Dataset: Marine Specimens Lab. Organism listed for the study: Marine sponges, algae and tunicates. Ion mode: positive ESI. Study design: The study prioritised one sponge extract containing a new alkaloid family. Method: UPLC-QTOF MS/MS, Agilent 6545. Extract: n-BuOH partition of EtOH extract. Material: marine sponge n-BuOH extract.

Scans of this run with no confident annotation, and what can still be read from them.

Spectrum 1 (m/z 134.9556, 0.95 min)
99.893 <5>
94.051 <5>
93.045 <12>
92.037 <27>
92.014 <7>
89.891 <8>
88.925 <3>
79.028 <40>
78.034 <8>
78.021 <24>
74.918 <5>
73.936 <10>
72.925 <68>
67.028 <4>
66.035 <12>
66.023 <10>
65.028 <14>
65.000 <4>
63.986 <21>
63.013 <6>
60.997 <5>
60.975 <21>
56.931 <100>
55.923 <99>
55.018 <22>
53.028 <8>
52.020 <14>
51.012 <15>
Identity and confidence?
Probably not a sample metabolite as such: iron adduct ion, FeC2H7OS+. This scan alone may not settle the call.

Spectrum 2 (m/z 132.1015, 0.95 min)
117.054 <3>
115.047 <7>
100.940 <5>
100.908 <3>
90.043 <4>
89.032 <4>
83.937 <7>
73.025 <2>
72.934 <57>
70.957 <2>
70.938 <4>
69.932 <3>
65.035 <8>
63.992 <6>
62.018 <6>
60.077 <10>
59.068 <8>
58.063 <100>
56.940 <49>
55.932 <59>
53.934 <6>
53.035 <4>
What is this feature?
Ion formula probably C6H14NO2+. This scan alone may not settle the call. Much of the strong signal is not assigned to this ion.

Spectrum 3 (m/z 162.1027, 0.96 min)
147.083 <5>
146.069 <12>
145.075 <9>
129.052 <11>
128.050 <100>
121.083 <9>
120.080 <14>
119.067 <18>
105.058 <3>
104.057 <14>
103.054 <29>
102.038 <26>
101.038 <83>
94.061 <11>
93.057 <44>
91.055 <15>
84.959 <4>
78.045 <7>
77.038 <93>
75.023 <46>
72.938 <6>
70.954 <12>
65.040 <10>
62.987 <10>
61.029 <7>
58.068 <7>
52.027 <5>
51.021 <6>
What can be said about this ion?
Ion formula probably C9H12N3+.
Peak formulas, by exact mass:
145.075 C9H9N2+ (loss of NH3)
120.080 C8H10N+ (loss of CH2N2)
103.054 C8H7+ (loss of CH5N3)
101.038 C8H5+ (loss of CH7N3)
91.055 C7H7+ (loss of C2H5N3)
77.038 C6H5+ (loss of C3H7N3)
65.040 C5H5+ (loss of C4H7N3)

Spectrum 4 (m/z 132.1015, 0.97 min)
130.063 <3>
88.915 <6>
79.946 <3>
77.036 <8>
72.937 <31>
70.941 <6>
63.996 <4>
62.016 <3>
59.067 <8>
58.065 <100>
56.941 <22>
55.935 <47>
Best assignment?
Ion C6H14NO2+, likely [M+H]+ of C6H13NO2; structure open. Much of the strong signal is not assigned to this ion.

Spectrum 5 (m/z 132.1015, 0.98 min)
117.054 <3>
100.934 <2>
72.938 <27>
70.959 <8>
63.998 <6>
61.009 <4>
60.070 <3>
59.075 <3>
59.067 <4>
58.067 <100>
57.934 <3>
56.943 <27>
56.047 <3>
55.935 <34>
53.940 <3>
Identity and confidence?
Ion formula probably C6H14NO2+. This scan alone may not settle the call. Much of the strong signal is not assigned to this ion.

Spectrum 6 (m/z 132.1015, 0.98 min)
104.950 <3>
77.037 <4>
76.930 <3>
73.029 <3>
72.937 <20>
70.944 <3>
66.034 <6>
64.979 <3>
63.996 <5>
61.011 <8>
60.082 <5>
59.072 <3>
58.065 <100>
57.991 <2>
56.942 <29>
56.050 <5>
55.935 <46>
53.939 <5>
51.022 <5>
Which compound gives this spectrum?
Ion C6H14NO2+, likely [M+H]+ of C6H13NO2; structure open. Likely class: Carboxylic acids and derivatives.
Peak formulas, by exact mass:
66.034 C4H4N+ (loss of C2H10O2)
60.082 C3H10N+ (loss of C3H4O2)
58.065 C3H8N+ (loss of C3H6O2)
56.050 C3H6N+ (loss of C3H8O2)
51.022 C4H3+ (loss of C2H11NO2)

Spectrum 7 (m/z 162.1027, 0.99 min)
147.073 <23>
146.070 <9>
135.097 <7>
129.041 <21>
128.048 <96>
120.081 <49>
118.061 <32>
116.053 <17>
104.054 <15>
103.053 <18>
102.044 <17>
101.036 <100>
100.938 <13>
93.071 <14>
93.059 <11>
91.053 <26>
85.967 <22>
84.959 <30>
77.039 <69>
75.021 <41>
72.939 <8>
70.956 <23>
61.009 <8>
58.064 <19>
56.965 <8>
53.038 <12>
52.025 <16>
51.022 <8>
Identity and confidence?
By mass alone: 120.081 C8H10N+, 77.039 C6H5+, 58.064 C3H8N+. No confident formula. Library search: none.

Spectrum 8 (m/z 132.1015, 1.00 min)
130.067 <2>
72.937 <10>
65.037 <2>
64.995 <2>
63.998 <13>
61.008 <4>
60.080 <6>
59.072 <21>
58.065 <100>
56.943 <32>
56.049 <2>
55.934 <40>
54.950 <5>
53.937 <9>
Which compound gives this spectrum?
Ion C6H14NO2+, likely [M+H]+ of C6H13NO2; structure open. Likely class: Carboxylic acids and derivatives.
Peak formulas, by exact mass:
60.080 C3H10N+ (loss of C3H4O2)
58.065 C3H8N+ (loss of C3H6O2)

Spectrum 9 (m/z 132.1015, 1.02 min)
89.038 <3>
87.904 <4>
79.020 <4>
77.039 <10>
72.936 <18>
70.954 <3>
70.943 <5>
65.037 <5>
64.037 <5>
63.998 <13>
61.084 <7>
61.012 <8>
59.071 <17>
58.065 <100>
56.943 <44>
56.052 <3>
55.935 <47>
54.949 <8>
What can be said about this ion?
Ion formula probably C6H14NO2+. This scan alone may not settle the call. Much of the strong signal is not assigned to this ion.

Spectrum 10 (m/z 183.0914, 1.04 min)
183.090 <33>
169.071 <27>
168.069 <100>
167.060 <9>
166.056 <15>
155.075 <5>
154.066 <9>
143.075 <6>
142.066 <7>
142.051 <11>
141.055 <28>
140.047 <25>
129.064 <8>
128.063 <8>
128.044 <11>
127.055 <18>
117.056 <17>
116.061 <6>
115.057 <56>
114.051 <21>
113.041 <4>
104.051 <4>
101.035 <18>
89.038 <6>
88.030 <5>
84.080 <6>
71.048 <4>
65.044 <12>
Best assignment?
The ion is C12H11N2+. This scan alone may not settle the call. Much of the strong signal is not assigned to this ion.

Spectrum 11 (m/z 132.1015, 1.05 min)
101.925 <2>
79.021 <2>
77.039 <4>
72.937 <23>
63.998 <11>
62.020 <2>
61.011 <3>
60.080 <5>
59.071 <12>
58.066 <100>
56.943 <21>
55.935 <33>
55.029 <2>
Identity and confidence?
Ion C6H14NO2+, likely [M+H]+ of C6H13NO2; structure open. Much of the strong signal is not assigned to this ion.

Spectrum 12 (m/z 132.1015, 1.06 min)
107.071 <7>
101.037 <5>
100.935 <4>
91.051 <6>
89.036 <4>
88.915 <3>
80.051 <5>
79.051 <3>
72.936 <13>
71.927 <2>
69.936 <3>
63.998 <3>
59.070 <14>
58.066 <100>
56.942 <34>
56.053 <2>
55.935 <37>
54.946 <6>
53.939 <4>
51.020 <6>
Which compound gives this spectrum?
Ion C6H14NO2+, likely [M+H]+ of C6H13NO2; structure open. Likely class: Carboxylic acids and derivatives.
Peak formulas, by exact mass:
80.051 C5H6N+ (loss of CH8O2)
58.066 C3H8N+ (loss of C3H6O2)

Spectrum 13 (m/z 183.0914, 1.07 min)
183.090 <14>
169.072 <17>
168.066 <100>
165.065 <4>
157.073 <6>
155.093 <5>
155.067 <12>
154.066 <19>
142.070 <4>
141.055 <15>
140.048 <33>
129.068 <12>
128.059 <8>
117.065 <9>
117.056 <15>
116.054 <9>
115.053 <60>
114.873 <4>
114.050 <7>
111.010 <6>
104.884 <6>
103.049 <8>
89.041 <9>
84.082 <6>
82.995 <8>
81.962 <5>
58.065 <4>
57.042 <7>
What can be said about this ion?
The ion is C12H11N2+. This scan alone may not settle the call. Much of the strong signal is not assigned to this ion.

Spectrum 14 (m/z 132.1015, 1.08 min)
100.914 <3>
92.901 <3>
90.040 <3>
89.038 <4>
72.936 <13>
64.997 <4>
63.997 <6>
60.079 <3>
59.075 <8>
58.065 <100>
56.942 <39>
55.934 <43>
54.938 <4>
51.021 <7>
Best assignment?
Ion C6H14NO2+, likely [M+H]+ of C6H13NO2; structure open. This scan alone may not settle the call.
Peak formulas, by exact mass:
58.065 C3H8N+ (loss of C3H6O2)

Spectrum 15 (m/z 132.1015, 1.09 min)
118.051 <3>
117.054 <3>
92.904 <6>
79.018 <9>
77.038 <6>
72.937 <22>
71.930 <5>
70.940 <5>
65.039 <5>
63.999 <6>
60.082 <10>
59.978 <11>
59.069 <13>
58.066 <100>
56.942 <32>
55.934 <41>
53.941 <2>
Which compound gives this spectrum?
Ion C6H14NO2+, likely [M+H]+ of C6H13NO2; structure open. Much of the strong signal is not assigned to this ion.

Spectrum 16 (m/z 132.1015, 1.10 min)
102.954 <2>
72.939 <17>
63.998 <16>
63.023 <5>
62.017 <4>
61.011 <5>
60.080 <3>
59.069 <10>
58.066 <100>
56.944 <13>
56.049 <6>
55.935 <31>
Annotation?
Ion C6H14NO2+, likely [M+H]+ of C6H13NO2; structure open. Likely class: Carboxylic acids and derivatives.
Peak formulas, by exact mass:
63.023 C5H3+ (loss of CH11NO2)
58.066 C3H8N+ (loss of C3H6O2)
56.049 C3H6N+ (loss of C3H8O2)

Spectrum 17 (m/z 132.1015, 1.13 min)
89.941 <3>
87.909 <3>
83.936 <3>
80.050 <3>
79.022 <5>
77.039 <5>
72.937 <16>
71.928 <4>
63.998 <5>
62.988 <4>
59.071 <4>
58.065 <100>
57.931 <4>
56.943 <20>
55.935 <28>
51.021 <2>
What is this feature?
Ion C6H14NO2+, likely [M+H]+ of C6H13NO2; structure open. Likely class: Carboxylic acids and derivatives.
Peak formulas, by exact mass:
58.065 C3H8N+ (loss of C3H6O2)

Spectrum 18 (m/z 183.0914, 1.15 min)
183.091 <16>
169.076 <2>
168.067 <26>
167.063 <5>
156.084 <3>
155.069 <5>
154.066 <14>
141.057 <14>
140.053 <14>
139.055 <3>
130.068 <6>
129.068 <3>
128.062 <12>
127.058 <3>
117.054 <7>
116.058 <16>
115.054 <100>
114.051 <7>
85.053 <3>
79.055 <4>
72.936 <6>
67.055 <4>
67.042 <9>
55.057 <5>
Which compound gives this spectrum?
Ion C12H11N2+, likely [M+H]+ of C12H10N2; structure open. This scan alone may not settle the call.
Structure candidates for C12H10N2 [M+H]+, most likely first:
Harman, Cc1nccc2c1[nH]c1ccccc12 29%
not listed 71%
Peak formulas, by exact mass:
115.054 C9H7+ (loss of C3H4N2)

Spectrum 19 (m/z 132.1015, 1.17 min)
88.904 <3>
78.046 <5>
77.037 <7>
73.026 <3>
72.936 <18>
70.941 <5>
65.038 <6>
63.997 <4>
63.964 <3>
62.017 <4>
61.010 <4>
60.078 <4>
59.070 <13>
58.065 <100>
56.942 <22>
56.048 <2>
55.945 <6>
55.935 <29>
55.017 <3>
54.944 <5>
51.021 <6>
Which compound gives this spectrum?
Ion C6H14NO2+, likely [M+H]+ of C6H13NO2; structure open. Likely class: Carboxylic acids and derivatives.
Peak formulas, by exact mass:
65.038 C5H5+ (loss of CH9NO2)
58.065 C3H8N+ (loss of C3H6O2)
